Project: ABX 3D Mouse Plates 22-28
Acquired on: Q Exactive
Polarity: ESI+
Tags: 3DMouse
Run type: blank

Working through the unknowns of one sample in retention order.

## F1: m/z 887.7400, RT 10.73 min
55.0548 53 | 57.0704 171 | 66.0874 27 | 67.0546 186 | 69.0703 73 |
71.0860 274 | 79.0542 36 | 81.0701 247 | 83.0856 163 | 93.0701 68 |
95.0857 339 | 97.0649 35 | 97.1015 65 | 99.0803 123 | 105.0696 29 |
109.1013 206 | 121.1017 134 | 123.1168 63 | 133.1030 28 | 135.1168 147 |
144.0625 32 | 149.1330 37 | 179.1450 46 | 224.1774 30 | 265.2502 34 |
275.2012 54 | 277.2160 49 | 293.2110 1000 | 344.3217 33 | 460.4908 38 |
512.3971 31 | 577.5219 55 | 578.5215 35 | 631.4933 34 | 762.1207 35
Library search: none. Formula: undetermined. Small ions: 135.1168 C10H15+, 109.1013 C8H13+, 95.0857 C7H11+, 83.0856 C6H11+, 81.0701 C6H9+, 71.0860 C5H11+, 67.0546 C5H7+, 57.0704 C4H9+.

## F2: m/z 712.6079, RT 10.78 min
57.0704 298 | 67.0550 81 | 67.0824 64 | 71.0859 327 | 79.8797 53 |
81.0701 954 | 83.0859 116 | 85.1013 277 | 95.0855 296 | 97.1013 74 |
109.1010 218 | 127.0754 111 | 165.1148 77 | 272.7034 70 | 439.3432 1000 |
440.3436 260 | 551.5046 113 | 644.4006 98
Fragments: 439.3432 C26H47O5+, 81.0701 C6H9+. Best ion formula, uncertain: C42H82NO7+.

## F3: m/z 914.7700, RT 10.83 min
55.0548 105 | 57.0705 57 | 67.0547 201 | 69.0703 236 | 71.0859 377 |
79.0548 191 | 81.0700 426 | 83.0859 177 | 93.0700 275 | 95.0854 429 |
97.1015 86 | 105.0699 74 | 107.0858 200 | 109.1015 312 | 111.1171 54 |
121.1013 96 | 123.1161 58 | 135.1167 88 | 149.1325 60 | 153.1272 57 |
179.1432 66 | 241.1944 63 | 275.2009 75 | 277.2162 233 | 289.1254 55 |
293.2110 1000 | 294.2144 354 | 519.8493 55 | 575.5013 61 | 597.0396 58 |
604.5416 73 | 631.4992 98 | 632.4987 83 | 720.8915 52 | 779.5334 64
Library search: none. Formula: undetermined. Small ions: 109.1015 C8H13+, 107.0858 C8H11+, 95.0854 C7H11+, 93.0700 C7H9+, 81.0700 C6H9+, 71.0859 C5H11+, 69.0703 C5H9+, 67.0547 C5H7+.

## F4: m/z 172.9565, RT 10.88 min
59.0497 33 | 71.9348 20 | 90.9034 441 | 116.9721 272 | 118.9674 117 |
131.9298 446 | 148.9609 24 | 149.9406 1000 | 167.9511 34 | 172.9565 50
Likely inorganic or metal-containing ion. (p = 0.80)

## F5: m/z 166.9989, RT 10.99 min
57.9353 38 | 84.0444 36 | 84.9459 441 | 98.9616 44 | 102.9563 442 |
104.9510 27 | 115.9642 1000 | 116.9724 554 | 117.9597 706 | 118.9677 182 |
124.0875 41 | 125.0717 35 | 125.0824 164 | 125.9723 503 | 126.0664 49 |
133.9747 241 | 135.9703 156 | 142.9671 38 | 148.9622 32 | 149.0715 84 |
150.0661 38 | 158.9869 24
Likely inorganic or metal-containing ion. (p = 0.80)

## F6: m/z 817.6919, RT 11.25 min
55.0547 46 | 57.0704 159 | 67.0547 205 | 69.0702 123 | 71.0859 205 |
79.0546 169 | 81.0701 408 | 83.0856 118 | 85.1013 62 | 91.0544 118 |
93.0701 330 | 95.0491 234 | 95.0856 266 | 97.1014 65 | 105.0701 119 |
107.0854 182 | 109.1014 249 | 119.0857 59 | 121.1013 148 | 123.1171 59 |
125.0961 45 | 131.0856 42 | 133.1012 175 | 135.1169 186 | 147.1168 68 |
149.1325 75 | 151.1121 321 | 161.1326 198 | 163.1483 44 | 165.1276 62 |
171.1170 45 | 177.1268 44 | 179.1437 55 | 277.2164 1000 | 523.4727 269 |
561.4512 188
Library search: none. Formula: undetermined. Small ions: 151.1121 C10H15O+, 109.1014 C8H13+, 95.0856 C7H11+, 95.0491 C6H7O+, 93.0701 C7H9+, 81.0701 C6H9+, 71.0859 C5H11+, 67.0547 C5H7+.

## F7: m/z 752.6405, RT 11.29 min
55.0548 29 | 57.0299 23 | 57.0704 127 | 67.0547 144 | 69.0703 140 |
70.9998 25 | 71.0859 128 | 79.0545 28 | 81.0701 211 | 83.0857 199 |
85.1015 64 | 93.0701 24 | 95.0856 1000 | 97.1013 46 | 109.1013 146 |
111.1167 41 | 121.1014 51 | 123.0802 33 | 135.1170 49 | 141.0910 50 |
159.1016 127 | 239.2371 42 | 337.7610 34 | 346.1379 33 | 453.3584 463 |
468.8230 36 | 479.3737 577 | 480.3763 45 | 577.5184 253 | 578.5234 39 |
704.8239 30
Assigned ions: 479.3737 C29H51O5+, 95.0856 C7H11+. Best ion formula, uncertain: C45H86NO7+.

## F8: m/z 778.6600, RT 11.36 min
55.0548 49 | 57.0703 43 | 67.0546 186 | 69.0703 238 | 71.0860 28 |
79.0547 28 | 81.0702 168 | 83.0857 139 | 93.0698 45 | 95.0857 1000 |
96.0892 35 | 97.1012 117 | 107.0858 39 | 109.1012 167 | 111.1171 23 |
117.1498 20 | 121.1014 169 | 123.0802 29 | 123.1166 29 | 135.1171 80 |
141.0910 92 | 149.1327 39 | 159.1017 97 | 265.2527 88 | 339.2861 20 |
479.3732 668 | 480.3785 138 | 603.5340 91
Fragment formulas: 479.3732 C29H51O5+, 95.0857 C7H11+. Best ion formula, uncertain: C47H88NO7+.

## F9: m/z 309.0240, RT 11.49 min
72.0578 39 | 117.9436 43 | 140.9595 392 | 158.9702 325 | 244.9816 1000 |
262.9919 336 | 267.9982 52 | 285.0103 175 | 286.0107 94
Likely inorganic or metal-containing ion. (p = 0.80)

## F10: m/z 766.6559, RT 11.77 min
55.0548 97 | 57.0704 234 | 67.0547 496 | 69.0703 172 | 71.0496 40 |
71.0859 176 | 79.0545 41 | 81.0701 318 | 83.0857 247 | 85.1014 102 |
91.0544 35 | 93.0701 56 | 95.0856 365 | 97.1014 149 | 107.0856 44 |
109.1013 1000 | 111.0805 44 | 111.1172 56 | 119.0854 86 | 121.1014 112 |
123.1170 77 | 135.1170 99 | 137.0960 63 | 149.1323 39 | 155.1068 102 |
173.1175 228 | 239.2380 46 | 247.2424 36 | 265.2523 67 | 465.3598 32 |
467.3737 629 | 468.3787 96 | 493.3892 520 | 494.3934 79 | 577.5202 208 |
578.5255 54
Fragments: 493.3892 C30H53O5+, 467.3737 C28H51O5+, 109.1013 C8H13+, 95.0856 C7H11+, 81.0701 C6H9+, 67.0547 C5H7+. Best ion formula, uncertain: C46H88NO7+.

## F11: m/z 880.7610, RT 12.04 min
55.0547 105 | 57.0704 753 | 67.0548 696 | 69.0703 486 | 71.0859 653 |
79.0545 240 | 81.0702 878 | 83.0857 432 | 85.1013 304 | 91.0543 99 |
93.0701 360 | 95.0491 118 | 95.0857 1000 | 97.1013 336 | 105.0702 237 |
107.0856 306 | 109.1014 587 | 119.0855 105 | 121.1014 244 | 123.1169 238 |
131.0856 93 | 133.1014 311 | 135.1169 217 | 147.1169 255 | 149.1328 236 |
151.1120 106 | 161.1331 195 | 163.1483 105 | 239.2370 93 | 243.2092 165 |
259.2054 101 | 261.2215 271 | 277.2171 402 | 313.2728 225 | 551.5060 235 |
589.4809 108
Fragments: 95.0857 C7H11+, 81.0702 C6H9+. Best ion formula, uncertain: C53H102NO8+.

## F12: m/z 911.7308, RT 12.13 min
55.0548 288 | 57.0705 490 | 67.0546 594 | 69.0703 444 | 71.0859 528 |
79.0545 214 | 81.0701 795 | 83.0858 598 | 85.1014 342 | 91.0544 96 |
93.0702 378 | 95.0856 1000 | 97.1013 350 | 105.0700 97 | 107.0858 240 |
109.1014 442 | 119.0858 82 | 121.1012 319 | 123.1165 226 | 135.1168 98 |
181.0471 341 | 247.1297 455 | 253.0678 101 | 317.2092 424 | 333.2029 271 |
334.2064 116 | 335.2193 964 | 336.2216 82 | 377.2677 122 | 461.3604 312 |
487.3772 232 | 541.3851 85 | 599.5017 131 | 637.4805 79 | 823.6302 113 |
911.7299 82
Best ion formula, uncertain: C55H100NaO8+. Another ion of the same compound would help confirm this. (p = 0.62)

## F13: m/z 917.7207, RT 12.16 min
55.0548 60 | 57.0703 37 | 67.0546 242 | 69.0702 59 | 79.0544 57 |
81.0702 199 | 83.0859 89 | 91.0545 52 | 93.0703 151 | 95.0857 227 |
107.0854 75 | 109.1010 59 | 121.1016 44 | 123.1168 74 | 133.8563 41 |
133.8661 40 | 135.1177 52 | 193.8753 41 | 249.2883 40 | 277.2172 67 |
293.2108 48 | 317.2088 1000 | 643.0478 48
Peaks explained: 317.2088 C18H30NaO3+, 67.0546 C5H7+. Ion C57H98NaO7+, likely [M+Na]+ of C57H98O7; structure open. (p = 0.87)

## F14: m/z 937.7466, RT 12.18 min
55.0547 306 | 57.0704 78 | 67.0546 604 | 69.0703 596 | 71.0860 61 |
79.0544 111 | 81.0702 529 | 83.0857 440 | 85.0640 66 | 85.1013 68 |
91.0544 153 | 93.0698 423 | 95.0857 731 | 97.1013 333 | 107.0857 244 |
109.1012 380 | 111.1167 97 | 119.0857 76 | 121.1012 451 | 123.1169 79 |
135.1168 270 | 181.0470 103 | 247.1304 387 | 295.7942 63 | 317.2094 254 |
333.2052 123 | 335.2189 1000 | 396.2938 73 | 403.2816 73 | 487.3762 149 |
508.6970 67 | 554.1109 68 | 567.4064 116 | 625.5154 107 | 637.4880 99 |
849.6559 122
Main product ions: 335.2189 C18H32NaO4+, 95.0857 C7H11+, 69.0703 C5H9+, 67.0546 C5H7+. Best ion formula, uncertain: C57H102NaO8+.

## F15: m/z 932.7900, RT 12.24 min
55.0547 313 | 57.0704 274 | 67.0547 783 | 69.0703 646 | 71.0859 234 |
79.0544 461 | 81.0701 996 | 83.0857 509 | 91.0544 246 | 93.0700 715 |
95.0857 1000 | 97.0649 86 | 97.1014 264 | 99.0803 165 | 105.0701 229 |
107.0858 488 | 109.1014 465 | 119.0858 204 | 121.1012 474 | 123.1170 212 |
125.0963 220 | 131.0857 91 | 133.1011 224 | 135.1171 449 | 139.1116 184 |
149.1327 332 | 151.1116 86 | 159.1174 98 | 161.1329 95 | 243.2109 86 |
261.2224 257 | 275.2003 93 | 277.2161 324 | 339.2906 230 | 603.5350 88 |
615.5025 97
Fragment formulas: 95.0857 C7H11+, 93.0700 C7H9+, 83.0857 C6H11+, 81.0701 C6H9+, 69.0703 C5H9+, 67.0547 C5H7+. Best ion formula, uncertain: C57H106NO8+.

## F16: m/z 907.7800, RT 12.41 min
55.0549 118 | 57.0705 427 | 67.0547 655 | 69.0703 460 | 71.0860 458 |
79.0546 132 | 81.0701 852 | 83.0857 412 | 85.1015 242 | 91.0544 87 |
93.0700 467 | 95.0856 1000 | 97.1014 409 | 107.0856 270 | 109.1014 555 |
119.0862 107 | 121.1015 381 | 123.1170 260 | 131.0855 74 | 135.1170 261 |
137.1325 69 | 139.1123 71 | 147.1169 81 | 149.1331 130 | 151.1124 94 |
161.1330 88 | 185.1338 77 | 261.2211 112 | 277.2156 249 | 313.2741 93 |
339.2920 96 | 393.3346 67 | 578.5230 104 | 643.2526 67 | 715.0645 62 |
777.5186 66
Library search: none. Formula: undetermined. Small ions: 109.1014 C8H13+, 95.0856 C7H11+, 93.0700 C7H9+, 81.0701 C6H9+, 71.0860 C5H11+, 69.0703 C5H9+, 67.0547 C5H7+, 57.0705 C4H9+.
